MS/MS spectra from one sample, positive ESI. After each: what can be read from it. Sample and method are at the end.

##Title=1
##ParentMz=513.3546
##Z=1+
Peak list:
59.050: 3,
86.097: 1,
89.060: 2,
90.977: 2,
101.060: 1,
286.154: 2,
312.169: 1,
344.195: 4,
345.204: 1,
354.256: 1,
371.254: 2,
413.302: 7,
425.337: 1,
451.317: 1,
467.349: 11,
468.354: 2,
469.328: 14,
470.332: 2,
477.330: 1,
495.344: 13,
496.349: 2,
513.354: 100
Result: Tentative composition C30H50NaO5+. tR 64.7 min.

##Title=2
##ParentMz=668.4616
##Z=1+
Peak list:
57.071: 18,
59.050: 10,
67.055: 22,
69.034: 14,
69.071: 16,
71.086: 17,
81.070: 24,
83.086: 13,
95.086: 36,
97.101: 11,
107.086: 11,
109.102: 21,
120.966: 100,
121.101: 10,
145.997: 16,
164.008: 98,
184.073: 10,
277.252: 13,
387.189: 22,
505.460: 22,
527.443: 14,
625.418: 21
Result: Composition C35H68NNaO7P+; not identified further. Class: Glycerophospholipids. tR 64.7 min.
Assigned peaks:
m/z 505.460 C31H62NaO3+ loss of C4H6NO4P
m/z 277.252 C19H33O+
m/z 164.008 C2H8NNaO4P+
m/z 145.997 C2H6NNaO3P+
m/z 121.101 C9H13+
m/z 109.102 C8H13+
m/z 107.086 C8H11+
m/z 97.101 C7H13+
m/z 95.086 C7H11+
m/z 83.086 C6H11+
m/z 81.070 C6H9+
m/z 71.086 C5H11+
m/z 69.071 C5H9+
m/z 69.034 C4H5O+
m/z 67.055 C5H7+
m/z 59.050 C3H7O+
m/z 57.071 C4H9+

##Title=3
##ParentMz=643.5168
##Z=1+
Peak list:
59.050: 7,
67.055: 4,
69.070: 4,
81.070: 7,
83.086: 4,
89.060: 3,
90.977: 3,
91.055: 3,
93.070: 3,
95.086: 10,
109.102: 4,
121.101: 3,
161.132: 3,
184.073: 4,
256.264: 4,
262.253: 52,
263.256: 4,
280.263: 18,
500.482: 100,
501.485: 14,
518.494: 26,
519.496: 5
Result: Tentatively CCCCCCCCCC=CCCC=CC(O)C(COP(=O)(O)CCN)NC(=O)CCCCCCCCCCCCCCC or a related isomer (C36H71N2O5P, [M+H]+). Class: Sphingolipids. tR 64.7 min.
Assigned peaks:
m/z 518.494 C34H64NO2+ loss of C2H8NO3P
m/z 500.482 C34H62NO+ loss of C2H10NO4P
m/z 280.263 C18H34NO+
m/z 262.253 C18H32N+
m/z 184.073 C5H15NO4P+
m/z 109.102 C8H13+
m/z 95.086 C7H11+
m/z 81.070 C6H9+
m/z 69.070 C5H9+
m/z 67.055 C5H7+
m/z 59.050 C3H7O+
Structure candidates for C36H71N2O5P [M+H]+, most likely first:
CCCCCCCCCC=CCCC=CC(O)C(COP(=O)(O)CCN)NC(=O)CCCCCCCCCCCCCCC (0.28)
something else (0.72)

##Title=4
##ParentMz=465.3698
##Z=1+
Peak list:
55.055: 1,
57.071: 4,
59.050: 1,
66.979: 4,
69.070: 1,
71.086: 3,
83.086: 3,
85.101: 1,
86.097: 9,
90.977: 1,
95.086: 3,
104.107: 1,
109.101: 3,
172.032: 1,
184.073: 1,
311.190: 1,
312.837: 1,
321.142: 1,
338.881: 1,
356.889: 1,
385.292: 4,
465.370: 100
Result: By mass alone: 109.101 C8H13+, 104.107 C5H14NO+, 95.086 C7H11+, 86.097 C5H12N+, 85.101 C6H13+, 83.086 C6H11+, 71.086 C5H11+, 69.070 C5H9+, 57.071 C4H9+, 55.055 C4H7+. Formula: undetermined. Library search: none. tR 64.8 min.

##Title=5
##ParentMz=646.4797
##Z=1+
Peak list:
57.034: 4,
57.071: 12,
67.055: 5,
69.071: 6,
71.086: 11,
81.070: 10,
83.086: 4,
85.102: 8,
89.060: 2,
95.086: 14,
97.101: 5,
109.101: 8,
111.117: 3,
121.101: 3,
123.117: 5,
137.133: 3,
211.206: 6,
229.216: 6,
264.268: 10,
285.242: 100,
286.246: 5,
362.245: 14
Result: Tentative composition C35H69NO7P+. tR 64.8 min.

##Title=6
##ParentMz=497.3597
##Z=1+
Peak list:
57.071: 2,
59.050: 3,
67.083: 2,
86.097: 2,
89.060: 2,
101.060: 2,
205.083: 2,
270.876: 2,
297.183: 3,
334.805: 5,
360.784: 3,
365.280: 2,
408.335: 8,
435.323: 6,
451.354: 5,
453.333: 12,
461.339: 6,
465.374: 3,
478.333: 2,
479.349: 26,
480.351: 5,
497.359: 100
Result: By mass alone: 101.060 C5H9O2+, 89.060 C4H9O2+, 86.097 C5H12N+, 59.050 C3H7O+. Candidate ion formulas, none certain: C27H49N2O6+, score 0.45. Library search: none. tR 64.8 min.

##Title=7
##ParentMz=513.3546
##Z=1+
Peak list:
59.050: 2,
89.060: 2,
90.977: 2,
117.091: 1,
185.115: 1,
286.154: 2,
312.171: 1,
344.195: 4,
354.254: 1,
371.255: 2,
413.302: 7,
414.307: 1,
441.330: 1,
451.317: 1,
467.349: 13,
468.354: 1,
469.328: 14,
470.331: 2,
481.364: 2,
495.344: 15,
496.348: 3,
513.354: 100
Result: Tentative composition C30H50NaO5+. tR 64.8 min.

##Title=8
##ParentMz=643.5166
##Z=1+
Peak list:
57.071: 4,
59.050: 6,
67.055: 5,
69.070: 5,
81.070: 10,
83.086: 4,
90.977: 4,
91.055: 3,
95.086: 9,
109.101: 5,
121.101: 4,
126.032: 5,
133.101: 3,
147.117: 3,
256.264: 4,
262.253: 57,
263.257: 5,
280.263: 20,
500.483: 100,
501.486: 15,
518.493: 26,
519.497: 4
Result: Tentatively CCCCCCCCCC=CCCC=CC(O)C(COP(=O)(O)CCN)NC(=O)CCCCCCCCCCCCCCC or a related isomer (C36H71N2O5P, [M+H]+). Class: Sphingolipids. tR 64.8 min.
Assigned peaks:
m/z 518.493 C34H64NO2+ loss of C2H8NO3P
m/z 500.483 C34H62NO+ loss of C2H10NO4P
m/z 126.032 C2H9NO3P+
m/z 109.101 C8H13+
m/z 95.086 C7H11+
m/z 81.070 C6H9+
m/z 69.070 C5H9+
m/z 67.055 C5H7+
m/z 59.050 C3H7O+
Structure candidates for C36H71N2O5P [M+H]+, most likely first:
CCCCCCCCCC=CCCC=CC(O)C(COP(=O)(O)CCN)NC(=O)CCCCCCCCCCCCCCC (0.28)
something else (0.72)

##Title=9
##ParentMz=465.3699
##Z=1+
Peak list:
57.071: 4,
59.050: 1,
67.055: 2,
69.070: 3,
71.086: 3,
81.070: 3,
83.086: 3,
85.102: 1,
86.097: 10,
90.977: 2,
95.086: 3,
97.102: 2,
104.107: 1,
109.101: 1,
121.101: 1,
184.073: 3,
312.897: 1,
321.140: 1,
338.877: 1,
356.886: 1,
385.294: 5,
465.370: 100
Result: By mass alone: 121.101 C9H13+, 109.101 C8H13+, 104.107 C5H14NO+, 97.102 C7H13+, 95.086 C7H11+, 86.097 C5H12N+, 85.102 C6H13+, 83.086 C6H11+, 81.070 C6H9+, 71.086 C5H11+, 69.070 C5H9+, 67.055 C5H7+, 59.050 C3H7O+. Formula: undetermined. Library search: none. tR 64.8 min.

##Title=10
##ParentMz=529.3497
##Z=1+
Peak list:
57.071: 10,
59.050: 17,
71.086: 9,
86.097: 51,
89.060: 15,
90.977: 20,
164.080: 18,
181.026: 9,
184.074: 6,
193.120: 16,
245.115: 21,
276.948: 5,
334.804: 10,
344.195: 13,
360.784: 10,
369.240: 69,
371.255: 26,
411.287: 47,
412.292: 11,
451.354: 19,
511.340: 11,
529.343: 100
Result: Losses from the precursor: H2O to 511.340. By mass alone: 89.060 C4H9O2+, 86.097 C5H12N+, 71.086 C5H11+, 57.071 C4H9+. Commonly read as 89.060 (polyethylene glycol unit), though other structures fit. Formula: undetermined. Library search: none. tR 64.8 min.

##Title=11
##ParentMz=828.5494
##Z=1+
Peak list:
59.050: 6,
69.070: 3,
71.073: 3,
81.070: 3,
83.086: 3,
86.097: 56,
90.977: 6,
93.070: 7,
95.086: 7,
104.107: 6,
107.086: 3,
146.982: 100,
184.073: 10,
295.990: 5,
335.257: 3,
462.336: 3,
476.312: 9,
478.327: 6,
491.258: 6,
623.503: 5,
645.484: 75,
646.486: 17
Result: Ion C46H80NNaO8P+, likely [M+Na]+ of C46H80NO8P; structure open. Class: Glycerophospholipids. tR 64.8 min.
Assigned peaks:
m/z 645.484 C34H71NaO7P+ loss of C12H9NO
m/z 491.258 C27H40O6P+
m/z 478.327 C22H50NNaO6P+
m/z 476.312 C22H48NNaO6P+
m/z 146.982 C2H5NaO4P+
m/z 104.107 C5H14NO+
m/z 95.086 C7H11+
m/z 93.070 C7H9+
m/z 86.097 C5H12N+
m/z 59.050 C3H7O+

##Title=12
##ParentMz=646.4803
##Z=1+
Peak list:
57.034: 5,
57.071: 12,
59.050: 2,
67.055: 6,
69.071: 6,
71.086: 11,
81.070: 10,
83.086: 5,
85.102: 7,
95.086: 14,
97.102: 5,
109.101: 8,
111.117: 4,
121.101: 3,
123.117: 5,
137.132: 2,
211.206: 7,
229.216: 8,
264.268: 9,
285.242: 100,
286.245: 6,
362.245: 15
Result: Tentative composition C35H69NO7P+. tR 64.9 min.

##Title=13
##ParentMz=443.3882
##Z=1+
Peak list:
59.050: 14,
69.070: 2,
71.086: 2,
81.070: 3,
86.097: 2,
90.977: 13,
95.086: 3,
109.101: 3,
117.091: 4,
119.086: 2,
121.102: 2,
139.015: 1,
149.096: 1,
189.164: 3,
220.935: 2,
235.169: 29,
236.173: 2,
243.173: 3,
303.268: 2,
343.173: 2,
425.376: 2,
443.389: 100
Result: Ion C30H51O2+, likely [M+H]+ of C30H50O2; structure open. tR 64.9 min.
Assigned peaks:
m/z 443.389 precursor
m/z 303.268 C21H35O+ loss of C9H16O
m/z 235.169 C15H23O2+
m/z 189.164 C14H21+
m/z 149.096 C10H13O+
m/z 121.102 C9H13+
m/z 119.086 C9H11+
m/z 117.091 C6H13O2+
m/z 109.101 C8H13+
m/z 95.086 C7H11+
m/z 81.070 C6H9+
m/z 71.086 C5H11+
m/z 69.070 C5H9+
m/z 59.050 C3H7O+

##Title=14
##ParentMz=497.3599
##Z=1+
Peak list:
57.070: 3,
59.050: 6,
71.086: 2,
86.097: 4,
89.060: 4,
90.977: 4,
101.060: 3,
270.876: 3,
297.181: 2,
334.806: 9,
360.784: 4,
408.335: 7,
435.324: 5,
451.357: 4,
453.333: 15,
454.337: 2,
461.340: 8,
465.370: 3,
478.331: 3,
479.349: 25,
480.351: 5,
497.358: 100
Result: Losses from the precursor: 2 H2O to 461.340, CH2O2 to 451.357. By mass alone: 101.060 C5H9O2+, 89.060 C4H9O2+, 86.097 C5H12N+, 71.086 C5H11+, 59.050 C3H7O+, 57.070 C4H9+. Commonly read as 89.060 (polyethylene glycol unit), though other structures fit. Formula: undetermined. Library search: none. tR 64.9 min.

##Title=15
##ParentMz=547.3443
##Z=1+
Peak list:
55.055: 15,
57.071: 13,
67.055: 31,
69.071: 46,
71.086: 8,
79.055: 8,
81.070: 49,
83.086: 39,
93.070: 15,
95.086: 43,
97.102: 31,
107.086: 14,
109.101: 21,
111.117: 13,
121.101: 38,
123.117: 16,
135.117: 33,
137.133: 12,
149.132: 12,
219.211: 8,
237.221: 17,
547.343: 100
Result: By mass alone: 149.132 C11H17+, 137.133 C10H17+, 135.117 C10H15+, 123.117 C9H15+, 121.101 C9H13+, 111.117 C8H15+, 109.101 C8H13+, 107.086 C8H11+, 97.102 C7H13+, 95.086 C7H11+, 93.070 C7H9+, 83.086 C6H11+, 81.070 C6H9+, 79.055 C6H7+, 71.086 C5H11+, 69.071 C5H9+, 67.055 C5H7+. Candidate ion formulas, none certain: C32H51O5S+, score 0.27. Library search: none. tR 64.9 min.

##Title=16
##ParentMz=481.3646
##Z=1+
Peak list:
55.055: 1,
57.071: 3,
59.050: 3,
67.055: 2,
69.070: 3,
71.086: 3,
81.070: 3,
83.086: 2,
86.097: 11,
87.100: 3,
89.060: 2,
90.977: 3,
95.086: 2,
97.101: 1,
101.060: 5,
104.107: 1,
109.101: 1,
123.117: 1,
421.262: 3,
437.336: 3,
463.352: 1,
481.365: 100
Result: By mass alone: 123.117 C9H15+, 109.101 C8H13+, 104.107 C5H14NO+, 101.060 C5H9O2+, 97.101 C7H13+, 95.086 C7H11+, 89.060 C4H9O2+, 86.097 C5H12N+, 83.086 C6H11+, 81.070 C6H9+, 71.086 C5H11+, 69.070 C5H9+, 67.055 C5H7+, 59.050 C3H7O+, 57.071 C4H9+, 55.055 C4H7+. Commonly read as 89.060 (polyethylene glycol unit), though other structures fit. Formula: undetermined. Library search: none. tR 64.9 min.

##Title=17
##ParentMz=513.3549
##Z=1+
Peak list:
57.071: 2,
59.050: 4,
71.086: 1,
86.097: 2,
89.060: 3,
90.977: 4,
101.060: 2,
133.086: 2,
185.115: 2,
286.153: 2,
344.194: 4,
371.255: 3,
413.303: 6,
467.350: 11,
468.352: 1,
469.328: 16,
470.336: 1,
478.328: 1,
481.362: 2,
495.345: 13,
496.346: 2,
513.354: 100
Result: By mass alone: 101.060 C5H9O2+, 89.060 C4H9O2+, 86.097 C5H12N+, 71.086 C5H11+, 57.071 C4H9+. Commonly read as 89.060 (polyethylene glycol unit), though other structures fit. Candidate ion formulas, none certain: C27H49N2O7+, score 0.34. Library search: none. tR 64.9 min.

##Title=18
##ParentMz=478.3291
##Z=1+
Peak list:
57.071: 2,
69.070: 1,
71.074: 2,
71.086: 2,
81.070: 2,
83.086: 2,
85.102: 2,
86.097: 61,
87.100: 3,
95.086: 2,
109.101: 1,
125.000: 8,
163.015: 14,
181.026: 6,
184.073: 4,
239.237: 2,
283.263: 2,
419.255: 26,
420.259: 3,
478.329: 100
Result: Tentatively the lipid LPC 16:0 (C24H50NO7P, [M+H-H2O]+). tR 64.9 min.
Assigned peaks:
m/z 478.329 precursor
m/z 184.073 C5H15NO4P+
m/z 181.026 C5H10O5P+
m/z 163.015 C5H8O4P+
m/z 125.000 C2H6O4P+
m/z 86.097 C5H12N+

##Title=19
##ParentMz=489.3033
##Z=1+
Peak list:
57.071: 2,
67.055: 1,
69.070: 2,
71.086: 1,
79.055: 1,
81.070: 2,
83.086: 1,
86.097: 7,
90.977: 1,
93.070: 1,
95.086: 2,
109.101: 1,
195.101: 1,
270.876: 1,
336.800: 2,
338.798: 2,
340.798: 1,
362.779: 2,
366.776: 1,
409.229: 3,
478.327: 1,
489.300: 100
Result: By mass alone: 109.101 C8H13+, 95.086 C7H11+, 93.070 C7H9+, 86.097 C5H12N+, 83.086 C6H11+, 81.070 C6H9+, 79.055 C6H7+, 71.086 C5H11+, 69.070 C5H9+, 67.055 C5H7+. Formula: undetermined. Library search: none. tR 64.9 min.

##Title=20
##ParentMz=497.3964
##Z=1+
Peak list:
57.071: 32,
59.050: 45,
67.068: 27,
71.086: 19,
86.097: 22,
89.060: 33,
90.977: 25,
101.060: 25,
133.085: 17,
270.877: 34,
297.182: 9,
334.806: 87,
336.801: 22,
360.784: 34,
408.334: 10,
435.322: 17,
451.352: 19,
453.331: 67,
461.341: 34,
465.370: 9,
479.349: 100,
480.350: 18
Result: By mass alone: 101.060 C5H9O2+, 89.060 C4H9O2+, 86.097 C5H12N+, 71.086 C5H11+, 57.071 C4H9+. Commonly read as 89.060 (polyethylene glycol unit), though other structures fit. Formula: undetermined. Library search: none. tR 64.9 min.

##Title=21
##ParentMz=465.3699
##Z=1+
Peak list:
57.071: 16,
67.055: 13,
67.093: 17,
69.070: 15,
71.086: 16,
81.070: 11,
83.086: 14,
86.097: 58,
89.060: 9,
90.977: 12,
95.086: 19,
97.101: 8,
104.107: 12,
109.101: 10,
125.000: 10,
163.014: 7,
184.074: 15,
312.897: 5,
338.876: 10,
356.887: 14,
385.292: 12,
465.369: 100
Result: By mass alone: 109.101 C8H13+, 104.107 C5H14NO+, 97.101 C7H13+, 95.086 C7H11+, 89.060 C4H9O2+, 86.097 C5H12N+, 83.086 C6H11+, 81.070 C6H9+, 71.086 C5H11+, 69.070 C5H9+, 67.055 C5H7+. Commonly read as 104.107 (choline), 89.060 (polyethylene glycol unit), though other structures fit. Formula: undetermined. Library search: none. tR 64.9 min.

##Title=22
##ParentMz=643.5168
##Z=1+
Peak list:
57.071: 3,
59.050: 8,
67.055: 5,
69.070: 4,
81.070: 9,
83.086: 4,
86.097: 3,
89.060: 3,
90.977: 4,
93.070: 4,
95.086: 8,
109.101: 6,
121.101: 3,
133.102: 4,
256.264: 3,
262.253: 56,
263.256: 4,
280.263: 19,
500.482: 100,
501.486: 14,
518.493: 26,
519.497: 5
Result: Tentatively CCCCCCCCCC=CCCC=CC(O)C(COP(=O)(O)CCN)NC(=O)CCCCCCCCCCCCCCC or a related isomer (C36H71N2O5P, [M+H]+). Class: Sphingolipids. tR 64.9 min.
Assigned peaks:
m/z 500.482 C34H62NO+ loss of C2H10NO4P
m/z 280.263 C18H34NO+
m/z 262.253 C18H32N+
m/z 109.101 C8H13+
m/z 95.086 C7H11+
m/z 83.086 C6H11+
m/z 81.070 C6H9+
m/z 69.070 C5H9+
m/z 67.055 C5H7+
m/z 59.050 C3H7O+
Structure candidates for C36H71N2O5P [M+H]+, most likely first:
CCCCCCCCCC=CCCC=CC(O)C(COP(=O)(O)CCN)NC(=O)CCCCCCCCCCCCCCC (0.28)
something else (0.72)

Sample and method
Organism: Bathymodiolus gladius
MS platform: Q Exactive
Preparation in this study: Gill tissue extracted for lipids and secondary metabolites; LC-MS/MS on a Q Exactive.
Sample: material: gill tissue
Project: Bathymodiolus comp
Repository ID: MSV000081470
